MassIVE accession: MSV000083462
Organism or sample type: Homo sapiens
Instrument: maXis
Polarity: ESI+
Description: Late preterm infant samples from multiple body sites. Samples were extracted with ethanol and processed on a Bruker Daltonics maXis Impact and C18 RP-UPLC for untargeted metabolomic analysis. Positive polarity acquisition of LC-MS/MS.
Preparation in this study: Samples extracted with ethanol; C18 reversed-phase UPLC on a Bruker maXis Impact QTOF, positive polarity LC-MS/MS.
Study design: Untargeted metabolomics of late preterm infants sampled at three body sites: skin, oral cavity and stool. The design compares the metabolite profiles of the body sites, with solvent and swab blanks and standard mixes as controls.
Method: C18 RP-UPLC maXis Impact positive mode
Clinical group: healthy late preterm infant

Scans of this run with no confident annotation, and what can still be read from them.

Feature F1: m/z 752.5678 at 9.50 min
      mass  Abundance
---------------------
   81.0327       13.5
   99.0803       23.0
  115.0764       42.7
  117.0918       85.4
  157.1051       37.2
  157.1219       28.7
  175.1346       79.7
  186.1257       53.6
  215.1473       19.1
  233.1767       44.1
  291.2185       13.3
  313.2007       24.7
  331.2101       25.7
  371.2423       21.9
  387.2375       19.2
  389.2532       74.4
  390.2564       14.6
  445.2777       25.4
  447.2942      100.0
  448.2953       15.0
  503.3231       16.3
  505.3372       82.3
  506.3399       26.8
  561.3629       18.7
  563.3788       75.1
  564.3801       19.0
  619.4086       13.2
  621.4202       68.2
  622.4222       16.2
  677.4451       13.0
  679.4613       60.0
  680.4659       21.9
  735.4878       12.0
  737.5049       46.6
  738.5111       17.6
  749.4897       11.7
Best ion formula, uncertain: C42H79N3O6P+. This ion alone may not settle the call.

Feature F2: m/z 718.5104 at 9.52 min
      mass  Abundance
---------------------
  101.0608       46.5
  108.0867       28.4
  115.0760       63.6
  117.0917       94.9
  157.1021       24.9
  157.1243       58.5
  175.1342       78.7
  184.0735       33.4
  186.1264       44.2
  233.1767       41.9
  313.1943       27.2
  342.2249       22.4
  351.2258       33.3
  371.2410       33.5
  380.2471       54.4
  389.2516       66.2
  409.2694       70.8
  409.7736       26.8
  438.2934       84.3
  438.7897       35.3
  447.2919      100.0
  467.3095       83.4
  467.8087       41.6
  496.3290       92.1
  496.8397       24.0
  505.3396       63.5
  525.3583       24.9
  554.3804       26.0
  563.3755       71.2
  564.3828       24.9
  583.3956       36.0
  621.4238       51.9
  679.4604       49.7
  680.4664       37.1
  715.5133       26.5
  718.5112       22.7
By mass alone: 157.1021 C12H13+, 101.0608 C5H9O2+. No formula scored well. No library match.

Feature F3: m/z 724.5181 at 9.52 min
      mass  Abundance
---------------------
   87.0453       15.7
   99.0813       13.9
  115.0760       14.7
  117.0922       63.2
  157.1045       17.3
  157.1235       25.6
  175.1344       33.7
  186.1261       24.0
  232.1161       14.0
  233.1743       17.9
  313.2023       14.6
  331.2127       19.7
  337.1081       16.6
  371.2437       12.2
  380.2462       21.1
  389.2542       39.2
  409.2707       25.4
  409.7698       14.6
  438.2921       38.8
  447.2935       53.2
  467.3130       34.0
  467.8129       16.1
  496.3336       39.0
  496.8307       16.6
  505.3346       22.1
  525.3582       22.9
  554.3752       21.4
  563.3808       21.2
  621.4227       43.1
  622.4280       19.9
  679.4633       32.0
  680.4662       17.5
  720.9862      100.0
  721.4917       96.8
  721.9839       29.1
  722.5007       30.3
Mass differences fit C2H7N to 679.4633. By mass alone: 157.1235 C9H17O2+, 117.0922 C6H13O2+, 99.0813 C6H11O+, 87.0453 C4H7O2+. No formula scored well. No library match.

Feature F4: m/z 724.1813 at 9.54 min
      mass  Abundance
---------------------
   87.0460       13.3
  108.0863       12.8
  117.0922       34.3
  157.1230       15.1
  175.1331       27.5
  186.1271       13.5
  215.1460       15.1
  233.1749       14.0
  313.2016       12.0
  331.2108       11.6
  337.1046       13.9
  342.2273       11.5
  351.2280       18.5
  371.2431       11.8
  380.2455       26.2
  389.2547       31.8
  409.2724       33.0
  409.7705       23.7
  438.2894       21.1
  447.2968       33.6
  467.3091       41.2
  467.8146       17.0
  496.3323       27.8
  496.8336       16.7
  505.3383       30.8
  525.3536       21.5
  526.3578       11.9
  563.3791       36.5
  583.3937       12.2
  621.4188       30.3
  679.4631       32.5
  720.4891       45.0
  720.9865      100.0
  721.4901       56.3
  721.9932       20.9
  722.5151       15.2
By mass alone: 117.0922 C6H13O2+. No formula scored well. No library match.

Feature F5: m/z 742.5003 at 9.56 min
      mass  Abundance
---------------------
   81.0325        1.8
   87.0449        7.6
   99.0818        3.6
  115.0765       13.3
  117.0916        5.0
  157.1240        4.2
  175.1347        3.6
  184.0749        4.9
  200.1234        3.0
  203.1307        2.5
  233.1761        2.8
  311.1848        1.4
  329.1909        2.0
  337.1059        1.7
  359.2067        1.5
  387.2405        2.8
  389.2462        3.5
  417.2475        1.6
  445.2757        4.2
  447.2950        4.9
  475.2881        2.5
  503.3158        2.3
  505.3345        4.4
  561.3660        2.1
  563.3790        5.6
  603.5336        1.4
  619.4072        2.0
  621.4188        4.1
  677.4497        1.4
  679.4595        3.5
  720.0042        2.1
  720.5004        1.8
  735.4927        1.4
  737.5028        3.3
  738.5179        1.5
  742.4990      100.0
By mass alone: 115.0765 C6H11O2+, 99.0818 C6H11O+, 87.0449 C4H7O2+. No formula scored well. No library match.

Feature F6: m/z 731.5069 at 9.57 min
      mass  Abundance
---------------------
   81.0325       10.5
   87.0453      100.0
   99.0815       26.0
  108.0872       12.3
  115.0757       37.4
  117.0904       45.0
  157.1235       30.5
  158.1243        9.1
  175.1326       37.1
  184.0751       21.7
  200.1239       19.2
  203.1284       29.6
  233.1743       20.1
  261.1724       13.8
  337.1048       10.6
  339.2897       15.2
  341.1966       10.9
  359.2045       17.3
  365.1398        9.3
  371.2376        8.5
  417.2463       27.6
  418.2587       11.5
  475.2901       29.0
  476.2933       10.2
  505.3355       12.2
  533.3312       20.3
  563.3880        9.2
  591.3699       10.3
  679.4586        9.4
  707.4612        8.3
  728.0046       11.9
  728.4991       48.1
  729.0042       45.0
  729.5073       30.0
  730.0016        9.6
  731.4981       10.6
By mass alone: 157.1235 C9H17O2+, 99.0815 C6H11O+, 87.0453 C4H7O2+. No formula scored well. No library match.

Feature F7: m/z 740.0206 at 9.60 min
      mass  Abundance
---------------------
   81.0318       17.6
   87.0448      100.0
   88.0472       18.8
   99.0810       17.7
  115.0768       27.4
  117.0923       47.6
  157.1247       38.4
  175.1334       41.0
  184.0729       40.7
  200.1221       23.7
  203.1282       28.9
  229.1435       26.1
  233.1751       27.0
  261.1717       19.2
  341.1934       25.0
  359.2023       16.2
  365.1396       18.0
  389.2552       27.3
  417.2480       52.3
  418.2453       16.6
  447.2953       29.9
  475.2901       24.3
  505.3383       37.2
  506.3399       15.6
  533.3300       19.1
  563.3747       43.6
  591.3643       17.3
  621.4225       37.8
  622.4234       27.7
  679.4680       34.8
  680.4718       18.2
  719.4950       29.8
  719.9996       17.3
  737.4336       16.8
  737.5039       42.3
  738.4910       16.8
By mass alone: 117.0923 C6H13O2+, 115.0768 C6H11O2+, 87.0448 C4H7O2+. No formula scored well. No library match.

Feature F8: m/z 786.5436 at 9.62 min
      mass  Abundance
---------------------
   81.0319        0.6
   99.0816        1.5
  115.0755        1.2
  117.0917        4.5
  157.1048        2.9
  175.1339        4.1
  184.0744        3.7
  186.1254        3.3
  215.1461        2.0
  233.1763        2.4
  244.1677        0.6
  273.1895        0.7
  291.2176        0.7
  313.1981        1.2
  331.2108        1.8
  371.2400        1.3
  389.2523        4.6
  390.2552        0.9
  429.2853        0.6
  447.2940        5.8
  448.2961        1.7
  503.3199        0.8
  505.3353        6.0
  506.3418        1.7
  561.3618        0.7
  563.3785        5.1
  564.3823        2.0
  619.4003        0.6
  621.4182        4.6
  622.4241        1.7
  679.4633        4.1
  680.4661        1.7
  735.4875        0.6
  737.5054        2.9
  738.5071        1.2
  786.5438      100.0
Probably PC O-36:6, C44H78NO7P, as [M+Na]+. This ion alone may not settle the call. Estimated probability 0.75.
Peak assignments: 81.0319: C3H6NaO+; 99.0816: C6H11O+; 115.0755: C6H11O2+; 117.0917: C6H13O2+; 175.1339: C9H19O3+; 186.1254: C11H17NNa+; 233.1763: C12H25O4+; 244.1677: C14H23NNaO+; 505.3353: C29H48NO4P+•; 679.4633: C38H66NO7P+•; 786.5438: precursor

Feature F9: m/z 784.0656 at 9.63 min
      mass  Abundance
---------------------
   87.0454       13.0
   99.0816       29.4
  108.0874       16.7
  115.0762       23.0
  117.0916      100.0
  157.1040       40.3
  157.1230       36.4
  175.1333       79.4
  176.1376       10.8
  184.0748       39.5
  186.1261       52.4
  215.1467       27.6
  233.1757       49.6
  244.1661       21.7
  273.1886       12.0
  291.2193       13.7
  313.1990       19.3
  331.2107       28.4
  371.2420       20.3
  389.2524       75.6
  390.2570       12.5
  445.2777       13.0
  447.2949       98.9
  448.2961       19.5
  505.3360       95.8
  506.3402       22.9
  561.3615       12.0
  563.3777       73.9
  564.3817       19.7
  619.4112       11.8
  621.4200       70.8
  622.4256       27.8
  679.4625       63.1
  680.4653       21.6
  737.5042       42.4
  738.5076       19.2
By mass alone: 115.0762 C6H11O2+, 99.0816 C6H11O+, 87.0454 C4H7O2+. No formula scored well. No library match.

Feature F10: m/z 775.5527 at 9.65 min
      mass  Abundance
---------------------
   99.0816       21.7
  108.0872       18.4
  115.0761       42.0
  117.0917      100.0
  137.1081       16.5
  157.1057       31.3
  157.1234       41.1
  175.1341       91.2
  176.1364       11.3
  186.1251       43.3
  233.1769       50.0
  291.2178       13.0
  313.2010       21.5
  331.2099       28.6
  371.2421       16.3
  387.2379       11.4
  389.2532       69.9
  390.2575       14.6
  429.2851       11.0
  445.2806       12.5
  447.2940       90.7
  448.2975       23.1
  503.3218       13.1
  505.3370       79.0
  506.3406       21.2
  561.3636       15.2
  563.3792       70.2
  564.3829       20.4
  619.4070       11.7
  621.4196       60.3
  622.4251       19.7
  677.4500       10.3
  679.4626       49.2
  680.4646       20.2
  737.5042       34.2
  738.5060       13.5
By mass alone: 157.1234 C9H17O2+, 137.1081 C8H13N2+, 99.0816 C6H11O+. No formula scored well. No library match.

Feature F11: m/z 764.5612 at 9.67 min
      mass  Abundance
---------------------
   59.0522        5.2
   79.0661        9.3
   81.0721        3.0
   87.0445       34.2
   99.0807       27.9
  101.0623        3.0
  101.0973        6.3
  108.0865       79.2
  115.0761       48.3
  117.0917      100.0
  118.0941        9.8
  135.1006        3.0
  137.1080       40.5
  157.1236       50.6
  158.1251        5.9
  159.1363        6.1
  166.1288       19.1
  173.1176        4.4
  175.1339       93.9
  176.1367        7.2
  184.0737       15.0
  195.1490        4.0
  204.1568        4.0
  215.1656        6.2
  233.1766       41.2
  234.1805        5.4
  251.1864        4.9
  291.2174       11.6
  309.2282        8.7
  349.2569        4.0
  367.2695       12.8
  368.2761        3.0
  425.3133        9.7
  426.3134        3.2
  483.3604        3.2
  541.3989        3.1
Probably PC O-36:6, C44H78NO7P, as [M+H]+. This scan alone may not settle the call. Estimated probability 0.74.
Peak assignments: 87.0445: C4H7O2+; 99.0807: C6H11O+; 101.0973: C6H13O+; 115.0761: C6H11O2+; 117.0917: C6H13O2+; 157.1236: C9H17O2+; 173.1176: C9H17O3+; 175.1339: C9H19O3+; 184.0737: C5H15NO4P+; 215.1656: C12H23O3+; 233.1766: C12H25O4+

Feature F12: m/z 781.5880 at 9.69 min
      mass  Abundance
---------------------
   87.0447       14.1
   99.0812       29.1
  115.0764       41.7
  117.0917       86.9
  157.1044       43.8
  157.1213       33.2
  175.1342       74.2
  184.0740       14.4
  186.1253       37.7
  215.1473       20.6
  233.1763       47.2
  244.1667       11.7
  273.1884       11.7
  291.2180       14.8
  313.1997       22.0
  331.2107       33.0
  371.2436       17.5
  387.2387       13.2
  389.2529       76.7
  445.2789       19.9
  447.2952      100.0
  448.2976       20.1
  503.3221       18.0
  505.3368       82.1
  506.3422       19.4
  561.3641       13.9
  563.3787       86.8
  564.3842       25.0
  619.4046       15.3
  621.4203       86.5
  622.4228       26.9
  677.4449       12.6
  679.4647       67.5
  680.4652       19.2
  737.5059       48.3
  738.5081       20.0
By mass alone: 115.0764 C6H11O2+, 99.0812 C6H11O+, 87.0447 C4H7O2+. No formula scored well. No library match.

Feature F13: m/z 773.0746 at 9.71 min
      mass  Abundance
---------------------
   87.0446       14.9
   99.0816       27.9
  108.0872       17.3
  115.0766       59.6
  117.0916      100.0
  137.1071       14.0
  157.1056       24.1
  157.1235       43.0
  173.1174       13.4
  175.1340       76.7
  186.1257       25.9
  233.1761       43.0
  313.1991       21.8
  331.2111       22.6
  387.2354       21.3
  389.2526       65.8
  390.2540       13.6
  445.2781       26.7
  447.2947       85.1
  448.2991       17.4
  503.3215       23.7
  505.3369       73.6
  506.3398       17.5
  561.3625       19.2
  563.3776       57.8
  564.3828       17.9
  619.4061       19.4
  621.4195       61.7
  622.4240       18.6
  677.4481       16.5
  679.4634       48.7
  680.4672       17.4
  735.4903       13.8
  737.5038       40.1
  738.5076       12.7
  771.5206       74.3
By mass alone: 157.1235 C9H17O2+, 115.0766 C6H11O2+, 99.0816 C6H11O+, 87.0446 C4H7O2+. No formula scored well. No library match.

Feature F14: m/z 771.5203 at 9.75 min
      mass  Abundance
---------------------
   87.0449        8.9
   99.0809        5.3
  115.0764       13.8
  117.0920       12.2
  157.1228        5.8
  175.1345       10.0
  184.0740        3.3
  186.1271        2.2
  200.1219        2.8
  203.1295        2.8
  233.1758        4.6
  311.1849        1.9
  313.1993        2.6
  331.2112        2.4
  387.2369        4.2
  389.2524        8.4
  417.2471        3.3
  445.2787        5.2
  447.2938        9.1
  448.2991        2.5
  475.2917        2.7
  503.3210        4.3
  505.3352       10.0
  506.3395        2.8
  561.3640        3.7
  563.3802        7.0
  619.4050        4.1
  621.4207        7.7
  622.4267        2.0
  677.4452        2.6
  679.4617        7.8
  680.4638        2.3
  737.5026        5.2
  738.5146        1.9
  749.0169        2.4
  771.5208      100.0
Best ion formula, uncertain: C42H76O10P+.
Peak assignments: 87.0449: C4H7O2+; 99.0809: C6H11O+; 115.0764: C6H11O2+; 117.0920: C6H13O2+; 157.1228: C9H17O2+; 175.1345: C9H19O3+; 184.0740: C9H12O4+•; 203.1295: C10H19O4+; 233.1758: C12H25O4+; 311.1849: C17H27O5+; 331.2112: C17H31O6+; 387.2369: C20H35O7+; 389.2524: C20H37O7+; 621.4207: C39H57O6+; 677.4452: C35H66O10P+; 679.4617: C35H68O10P+; 771.5208: precursor

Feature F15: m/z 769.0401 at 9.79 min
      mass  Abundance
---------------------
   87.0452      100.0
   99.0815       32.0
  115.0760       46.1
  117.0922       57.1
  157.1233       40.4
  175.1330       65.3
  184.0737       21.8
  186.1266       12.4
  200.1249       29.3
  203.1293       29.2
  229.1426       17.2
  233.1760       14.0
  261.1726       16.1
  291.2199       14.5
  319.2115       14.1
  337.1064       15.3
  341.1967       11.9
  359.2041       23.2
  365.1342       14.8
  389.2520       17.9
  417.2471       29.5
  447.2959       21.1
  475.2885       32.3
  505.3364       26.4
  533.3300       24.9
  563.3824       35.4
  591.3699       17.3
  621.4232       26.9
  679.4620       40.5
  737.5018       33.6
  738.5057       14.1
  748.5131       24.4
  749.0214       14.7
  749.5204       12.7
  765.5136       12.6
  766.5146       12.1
By mass alone: 157.1233 C9H17O2+, 117.0922 C6H13O2+, 99.0815 C6H11O+, 87.0452 C4H7O2+. No formula scored well. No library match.

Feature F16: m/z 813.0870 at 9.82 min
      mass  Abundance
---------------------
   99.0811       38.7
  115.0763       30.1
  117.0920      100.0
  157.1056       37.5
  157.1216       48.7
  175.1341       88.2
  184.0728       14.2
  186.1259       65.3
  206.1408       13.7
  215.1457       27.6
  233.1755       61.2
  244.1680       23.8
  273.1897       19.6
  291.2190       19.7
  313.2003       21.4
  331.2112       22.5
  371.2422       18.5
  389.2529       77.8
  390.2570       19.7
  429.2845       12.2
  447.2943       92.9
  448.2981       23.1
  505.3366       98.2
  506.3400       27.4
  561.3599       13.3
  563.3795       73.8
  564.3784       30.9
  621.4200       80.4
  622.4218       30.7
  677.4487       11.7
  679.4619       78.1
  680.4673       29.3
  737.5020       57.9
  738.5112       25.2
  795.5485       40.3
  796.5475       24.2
By mass alone: 117.0920 C6H13O2+, 115.0763 C6H11O2+. No formula scored well. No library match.
